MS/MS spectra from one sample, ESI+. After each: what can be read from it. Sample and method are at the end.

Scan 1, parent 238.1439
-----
109.0675	12
119.0839	6
121.0847	4
136.1123	20 C9H14N+
148.0751	20 C9H10NO+ (loss of C4H10O2)
150.1289	6
178.1227	100 C11H16NO+ (loss of C2H4O2)
179.1223	6
238.1423	8 C13H20NO3+ precursor
-----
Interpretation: Ion C13H20NO3+, likely [M+H]+ of C13H19NO3; structure open. Retention 4.9 min.

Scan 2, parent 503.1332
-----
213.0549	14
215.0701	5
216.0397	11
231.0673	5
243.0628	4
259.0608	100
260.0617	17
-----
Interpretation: Ranked ion formulas (unconfirmed): C20H27N2O11S+ (score 0.20, explains 100%). Retention 5.7 min.

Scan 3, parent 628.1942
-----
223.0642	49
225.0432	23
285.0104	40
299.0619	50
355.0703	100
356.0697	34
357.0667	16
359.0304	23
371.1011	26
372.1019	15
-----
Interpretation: Reads as siloxane background ion. Retention 9.0 min.

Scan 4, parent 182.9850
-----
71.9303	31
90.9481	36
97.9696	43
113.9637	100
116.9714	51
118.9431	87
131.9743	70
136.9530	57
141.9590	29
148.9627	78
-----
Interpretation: Reads as inorganic or metal-containing ion. Retention 12.3 min.

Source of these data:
Source given for the study: food metagenome
Mass spectrometer: maXis
Sample: time: day 0 of fermentation; strain: apple variety Ribston Pippen; method: C18 reverse phase, positive ESI, maXis Impact HD; latitude and longitude as deposited: 33.07 N, 116.59 W; material: food
Dataset: GFOP - Food - Plate1-26;28
Tags: Food, Global FoodOmics, GFOP, Beverage
Accession: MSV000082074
